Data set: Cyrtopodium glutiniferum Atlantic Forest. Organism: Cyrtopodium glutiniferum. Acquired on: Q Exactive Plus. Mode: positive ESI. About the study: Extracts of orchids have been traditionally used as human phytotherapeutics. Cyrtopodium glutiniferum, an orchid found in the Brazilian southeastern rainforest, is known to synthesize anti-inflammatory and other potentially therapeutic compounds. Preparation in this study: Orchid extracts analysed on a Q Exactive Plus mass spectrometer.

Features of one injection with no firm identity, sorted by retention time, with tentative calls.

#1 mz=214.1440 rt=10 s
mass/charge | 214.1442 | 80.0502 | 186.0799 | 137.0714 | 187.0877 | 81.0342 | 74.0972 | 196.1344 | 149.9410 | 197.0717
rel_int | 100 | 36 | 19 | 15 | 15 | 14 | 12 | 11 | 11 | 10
Mass differences fit H2O to 196.1344. Fragments: 196.1344 C11H18NO2+, 81.0342 C5H5O+, 80.0502 C5H6N+, 74.0972 C4H12N+. Best ion formula, uncertain: C11H20NO3+.

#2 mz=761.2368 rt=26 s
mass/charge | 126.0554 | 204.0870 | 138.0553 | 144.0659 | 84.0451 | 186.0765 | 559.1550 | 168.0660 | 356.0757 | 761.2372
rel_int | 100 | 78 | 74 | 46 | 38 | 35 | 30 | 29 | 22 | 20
Fragments with one fitting formula: 168.0660 C8H10NO3+, 144.0659 C6H10NO3+, 138.0553 C7H8NO2+, 126.0554 C6H8NO2+, 84.0451 C4H6NO+. Often a marker: 84.0451 (glutamate or glutamine fragment); isomers are possible. No confident formula. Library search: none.

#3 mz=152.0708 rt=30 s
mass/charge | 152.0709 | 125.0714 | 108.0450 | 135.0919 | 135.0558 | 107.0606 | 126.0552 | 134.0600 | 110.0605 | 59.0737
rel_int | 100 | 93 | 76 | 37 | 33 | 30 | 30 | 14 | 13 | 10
Mass differences fit H2O to 134.0600, C2H2O to 110.0605. Peaks explained: 134.0600 C8H8NO+, 126.0552 C6H8NO2+, 108.0450 C6H6NO+. Composition C8H10NO2+; not identified further.

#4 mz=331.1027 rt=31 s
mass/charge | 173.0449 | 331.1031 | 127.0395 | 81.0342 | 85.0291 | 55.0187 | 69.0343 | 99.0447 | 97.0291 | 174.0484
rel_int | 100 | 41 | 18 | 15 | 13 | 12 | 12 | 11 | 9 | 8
Fragments: 173.0449 C7H9O5+, 127.0395 C6H7O3+, 81.0342 C5H5O+. Best ion formula, uncertain: C14H19O9+.

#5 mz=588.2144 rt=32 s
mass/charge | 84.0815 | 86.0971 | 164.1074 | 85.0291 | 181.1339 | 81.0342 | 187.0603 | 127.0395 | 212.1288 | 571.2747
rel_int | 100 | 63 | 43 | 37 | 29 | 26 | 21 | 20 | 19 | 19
Composition C22H38NO17+; not identified further. A better scan would help confirm this.

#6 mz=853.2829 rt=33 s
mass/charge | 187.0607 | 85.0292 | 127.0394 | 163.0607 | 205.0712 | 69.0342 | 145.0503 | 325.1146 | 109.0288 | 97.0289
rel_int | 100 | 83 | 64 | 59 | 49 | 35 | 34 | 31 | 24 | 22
Peaks explained: 187.0607 C8H11O5+, 127.0394 C6H7O3+, 85.0292 C4H5O2+. Best ion formula, uncertain: C32H53O26+.

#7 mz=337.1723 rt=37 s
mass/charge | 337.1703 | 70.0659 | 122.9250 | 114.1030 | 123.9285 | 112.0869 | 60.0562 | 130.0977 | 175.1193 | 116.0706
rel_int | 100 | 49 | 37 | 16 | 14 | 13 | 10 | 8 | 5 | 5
Fragments with one fitting formula: 130.0977 C5H12N3O+, 114.1030 C5H12N3+. No confident formula. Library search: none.

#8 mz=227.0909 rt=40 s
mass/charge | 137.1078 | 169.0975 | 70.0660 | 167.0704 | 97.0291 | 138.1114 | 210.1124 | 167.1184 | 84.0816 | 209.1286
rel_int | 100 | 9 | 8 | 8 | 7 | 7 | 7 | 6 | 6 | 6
Best ion formula, uncertain: C7H16KN4O2+. This ion alone may not settle the call.

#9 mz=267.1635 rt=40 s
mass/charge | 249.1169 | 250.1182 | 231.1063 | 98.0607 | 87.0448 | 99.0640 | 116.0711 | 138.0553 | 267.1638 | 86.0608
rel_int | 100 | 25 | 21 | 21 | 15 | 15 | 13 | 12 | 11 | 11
No confident formula. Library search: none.

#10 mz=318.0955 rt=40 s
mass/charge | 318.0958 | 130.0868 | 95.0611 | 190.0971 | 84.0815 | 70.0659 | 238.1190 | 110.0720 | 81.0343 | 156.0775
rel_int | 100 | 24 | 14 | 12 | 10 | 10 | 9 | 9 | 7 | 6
Composition C11H21KNO7+; not identified further. This ion alone may not settle the call.

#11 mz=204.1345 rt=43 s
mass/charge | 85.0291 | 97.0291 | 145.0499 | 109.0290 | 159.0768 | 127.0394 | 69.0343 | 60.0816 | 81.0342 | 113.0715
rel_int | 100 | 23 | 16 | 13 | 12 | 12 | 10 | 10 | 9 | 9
Mass differences fit C2H7N to 159.0768. Fragments with one fitting formula: 159.0768 C6H11N2O3+, 113.0715 C5H9N2O+, 85.0291 C4H5O2+. Often a marker: 85.0291 (the acylcarnitine marker); isomers are possible. Ranked ion formulas (unconfirmed): C8H18N3O3+ (69% of fragment height). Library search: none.

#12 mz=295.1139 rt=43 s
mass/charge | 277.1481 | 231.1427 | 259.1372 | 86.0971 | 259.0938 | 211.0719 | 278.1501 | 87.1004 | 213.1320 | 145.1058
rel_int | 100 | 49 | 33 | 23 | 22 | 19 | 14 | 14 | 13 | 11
Mass differences fit 2 H2O to 259.0938. Assigned ions: 259.0938 C10H15N2O6+, 211.0719 C9H11N2O4+, 86.0971 C5H12N+. Ion C10H19N2O8+, likely [M+H]+ of C10H18N2O8; structure open. Much of the strong signal is not assigned to this ion.

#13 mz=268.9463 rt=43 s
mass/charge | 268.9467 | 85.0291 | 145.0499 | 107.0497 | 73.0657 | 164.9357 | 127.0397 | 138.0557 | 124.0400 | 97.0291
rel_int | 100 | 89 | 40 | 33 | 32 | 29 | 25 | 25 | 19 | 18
No confident formula. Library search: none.

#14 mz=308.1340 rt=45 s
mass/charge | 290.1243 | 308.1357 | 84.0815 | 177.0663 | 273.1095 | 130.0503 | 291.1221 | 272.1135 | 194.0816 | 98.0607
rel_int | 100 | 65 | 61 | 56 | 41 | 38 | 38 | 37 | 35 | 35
Mass differences fit H2O to 290.1243, 2 H2O to 272.1135. Fragment formulas: 290.1243 C12H20NO7+, 84.0815 C5H10N+. Best ion formula, uncertain: C12H22NO8+.

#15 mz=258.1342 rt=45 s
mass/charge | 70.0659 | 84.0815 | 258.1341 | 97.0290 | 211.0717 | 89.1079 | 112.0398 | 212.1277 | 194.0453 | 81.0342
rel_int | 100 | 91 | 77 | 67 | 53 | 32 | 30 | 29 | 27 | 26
Composition C12H20NO5+; not identified further. Likely class: Carboxylic acids and derivatives. A better scan would help confirm this.

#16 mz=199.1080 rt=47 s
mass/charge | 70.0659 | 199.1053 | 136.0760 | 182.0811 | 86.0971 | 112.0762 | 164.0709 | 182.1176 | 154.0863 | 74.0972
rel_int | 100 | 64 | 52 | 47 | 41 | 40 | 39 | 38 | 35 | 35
Mass differences fit NH3 to 182.0811, H2O + NH3 to 164.0709, CH3NO to 154.0863, C5H7NO3 to 70.0659. Ranked ion formulas (unconfirmed): C9H15N2O3+ (60% of fragment height). If right, neutral C9H14N2O3, [M+H]+. If C9H15N2O3+: fragments: 182.0811 C9H12NO3+, 164.0709 C9H10NO2+, 136.0760 C8H10NO+, 112.0762 C6H10NO+, 86.0971 C5H12N+, 70.0659 C4H8N+. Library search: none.

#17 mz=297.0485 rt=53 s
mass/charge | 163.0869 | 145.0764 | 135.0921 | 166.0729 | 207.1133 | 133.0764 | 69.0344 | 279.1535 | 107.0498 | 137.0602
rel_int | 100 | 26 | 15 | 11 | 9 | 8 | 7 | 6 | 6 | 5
Fragments with one fitting formula: 166.0729 C6H8N5O+, 145.0764 C9H9N2+, 107.0498 C7H7O+. No confident formula. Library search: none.

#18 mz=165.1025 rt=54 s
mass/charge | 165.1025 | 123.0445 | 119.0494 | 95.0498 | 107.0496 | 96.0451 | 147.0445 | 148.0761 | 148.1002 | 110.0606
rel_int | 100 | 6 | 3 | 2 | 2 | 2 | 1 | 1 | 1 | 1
Mass differences fit NH3 to 148.0761. Main product ions: 148.0761 C9H10NO+, 119.0494 C8H7O+, 110.0606 C6H8NO+, 107.0496 C7H7O+, 96.0451 C5H6NO+, 95.0498 C6H7O+. Composition C9H13N2O+; not identified further.

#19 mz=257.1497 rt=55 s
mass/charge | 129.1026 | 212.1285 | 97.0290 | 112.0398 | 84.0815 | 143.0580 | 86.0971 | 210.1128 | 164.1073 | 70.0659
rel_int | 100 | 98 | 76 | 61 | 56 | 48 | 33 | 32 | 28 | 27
Mass differences fit CH3NO to 212.1285. Best ion formula, uncertain: C12H21N2O4+. This ion alone may not settle the call.

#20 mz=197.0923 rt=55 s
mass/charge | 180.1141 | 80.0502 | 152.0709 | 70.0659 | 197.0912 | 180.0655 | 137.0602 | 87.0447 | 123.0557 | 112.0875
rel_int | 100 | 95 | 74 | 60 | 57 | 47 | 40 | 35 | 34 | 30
Mass differences fit NH3 to 180.0655, CH3NO to 152.0709. Fragments with one fitting formula: 152.0709 C8H10NO2+, 123.0557 C6H7N2O+, 87.0447 C4H7O2+, 80.0502 C5H6N+, 70.0659 C4H8N+. Often a marker: 70.0659 (proline immonium); isomers are possible. No confident formula. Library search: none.

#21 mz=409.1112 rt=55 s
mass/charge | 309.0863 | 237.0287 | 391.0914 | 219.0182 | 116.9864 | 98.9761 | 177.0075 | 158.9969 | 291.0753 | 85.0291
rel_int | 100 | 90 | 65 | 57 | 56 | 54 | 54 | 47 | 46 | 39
Fragments with one fitting formula: 85.0291 C4H5O2+. No confident formula. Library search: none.

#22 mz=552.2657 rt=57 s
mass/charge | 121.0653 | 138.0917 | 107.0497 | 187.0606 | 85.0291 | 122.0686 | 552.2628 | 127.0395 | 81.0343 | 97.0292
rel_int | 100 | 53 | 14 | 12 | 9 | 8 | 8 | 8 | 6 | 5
Fragment formulas: 187.0606 C8H11O5+, 138.0917 C8H12NO+, 121.0653 C8H9O+, 107.0497 C7H7O+. Best ion formula, uncertain: C24H42NO13+.

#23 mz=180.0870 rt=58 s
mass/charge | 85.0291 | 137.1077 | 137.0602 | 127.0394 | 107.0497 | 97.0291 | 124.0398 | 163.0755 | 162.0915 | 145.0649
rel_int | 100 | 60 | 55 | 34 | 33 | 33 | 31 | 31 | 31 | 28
Assigned ions: 127.0394 C6H7O3+, 97.0291 C5H5O2+, 85.0291 C4H5O2+. Composition C6H14NO5+; not identified further.

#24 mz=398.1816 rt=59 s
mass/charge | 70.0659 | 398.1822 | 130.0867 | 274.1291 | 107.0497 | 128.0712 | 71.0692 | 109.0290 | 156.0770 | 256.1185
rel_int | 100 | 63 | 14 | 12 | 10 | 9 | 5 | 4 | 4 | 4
Ranked ion formulas (unconfirmed): C19H28NO8+ (61% of fragment height). If C19H28NO8+: main product ions: 274.1291 C12H20NO6+, 130.0867 C6H12NO2+, 70.0659 C4H8N+. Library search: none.

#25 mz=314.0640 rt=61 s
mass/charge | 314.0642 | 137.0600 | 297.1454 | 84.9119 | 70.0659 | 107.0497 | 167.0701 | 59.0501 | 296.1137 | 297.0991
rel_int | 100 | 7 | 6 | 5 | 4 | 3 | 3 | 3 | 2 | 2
Fragments with one fitting formula: 107.0497 C7H7O+, 70.0659 C4H8N+. Often a marker: 70.0659 (proline immonium); isomers are possible. No confident formula. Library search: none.

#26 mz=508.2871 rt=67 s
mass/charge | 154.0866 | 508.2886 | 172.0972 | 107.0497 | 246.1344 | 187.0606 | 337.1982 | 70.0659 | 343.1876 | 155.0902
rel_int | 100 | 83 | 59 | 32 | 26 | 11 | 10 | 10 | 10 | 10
Fragments with one fitting formula: 172.0972 C8H14NO3+, 154.0866 C8H12NO2+, 107.0497 C7H7O+, 70.0659 C4H8N+. Ranked ion formulas (unconfirmed): C22H42N3O10+ (82% of fragment height). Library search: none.

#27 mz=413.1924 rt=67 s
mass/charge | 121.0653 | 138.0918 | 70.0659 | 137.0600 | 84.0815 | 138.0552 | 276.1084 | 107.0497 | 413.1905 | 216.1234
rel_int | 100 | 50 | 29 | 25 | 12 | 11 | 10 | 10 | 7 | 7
Fragments with one fitting formula: 138.0918 C8H12NO+, 138.0552 C7H8NO2+, 121.0653 C8H9O+, 84.0815 C5H10N+, 70.0659 C4H8N+. Often a marker: 70.0659 (proline immonium); isomers are possible. No confident formula. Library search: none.

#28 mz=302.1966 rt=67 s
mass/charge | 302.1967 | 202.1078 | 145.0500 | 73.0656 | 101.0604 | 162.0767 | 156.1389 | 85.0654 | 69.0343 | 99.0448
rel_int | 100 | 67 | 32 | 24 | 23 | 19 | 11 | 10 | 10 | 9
Mass differences fit C6H10O4 to 156.1389. Ion C15H28NO5+, likely [M+H]+ of C15H27NO5; structure open.
Structure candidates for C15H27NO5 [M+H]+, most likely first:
- CC1(C)CC(O)CC(C)(C)N1CCOC(=O)CCC(=O)O (31%)
- CC1(C)CC(O)CC(C)(C)N1CCOC(=O)CCOC=O (24%)
- other (45%)

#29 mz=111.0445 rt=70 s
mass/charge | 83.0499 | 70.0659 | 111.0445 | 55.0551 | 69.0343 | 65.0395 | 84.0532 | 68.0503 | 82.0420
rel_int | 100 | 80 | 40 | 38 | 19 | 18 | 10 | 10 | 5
Mass differences fit CO to 83.0499, C2H2O to 69.0343, CH2O2 to 65.0395. Fragments with one fitting formula: 83.0499 C5H7O+. No confident formula. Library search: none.

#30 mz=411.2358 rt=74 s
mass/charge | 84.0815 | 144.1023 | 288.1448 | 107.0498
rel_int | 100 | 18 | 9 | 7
Fragments with one fitting formula: 144.1023 C7H14NO2+, 107.0498 C7H7O+, 84.0815 C5H10N+. Often a marker: 84.0815 (lysine or pipecolate immonium); isomers are possible. No confident formula. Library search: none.

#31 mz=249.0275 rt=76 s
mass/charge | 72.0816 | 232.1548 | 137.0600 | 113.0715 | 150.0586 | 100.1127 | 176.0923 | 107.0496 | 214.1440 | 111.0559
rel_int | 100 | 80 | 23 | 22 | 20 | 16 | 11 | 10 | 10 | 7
Fragments with one fitting formula: 113.0715 C5H9N2O+, 111.0559 C5H7N2O+. No confident formula. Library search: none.

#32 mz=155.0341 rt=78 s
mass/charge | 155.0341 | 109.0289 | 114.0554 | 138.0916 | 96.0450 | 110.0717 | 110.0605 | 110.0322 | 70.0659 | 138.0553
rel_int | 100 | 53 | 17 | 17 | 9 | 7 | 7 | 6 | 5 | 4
Mass differences fit CH2O2 to 109.0289. Ion C7H7O4+, likely [M+H]+ of C7H6O4; structure open.

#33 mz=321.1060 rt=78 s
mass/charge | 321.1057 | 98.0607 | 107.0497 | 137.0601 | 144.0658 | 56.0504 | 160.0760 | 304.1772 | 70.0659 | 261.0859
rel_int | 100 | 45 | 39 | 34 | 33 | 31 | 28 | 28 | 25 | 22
Mass differences fit C2H4O2 to 261.0859. Fragments with one fitting formula: 160.0760 C10H10NO+, 144.0658 C6H10NO3+, 107.0497 C7H7O+, 98.0607 C5H8NO+, 70.0659 C4H8N+. Often a marker: 70.0659 (proline immonium); isomers are possible. No confident formula. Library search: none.

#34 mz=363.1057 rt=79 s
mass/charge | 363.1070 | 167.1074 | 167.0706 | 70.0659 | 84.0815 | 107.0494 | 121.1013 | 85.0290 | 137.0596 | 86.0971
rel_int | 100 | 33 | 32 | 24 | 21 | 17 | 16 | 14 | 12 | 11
Fragments with one fitting formula: 167.1074 C10H15O2+, 107.0494 C7H7O+, 85.0290 C4H5O2+, 84.0815 C5H10N+, 70.0659 C4H8N+. Often a marker: 84.0815 (lysine or pipecolate immonium), 70.0659 (proline immonium); isomers are possible. No confident formula. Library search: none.
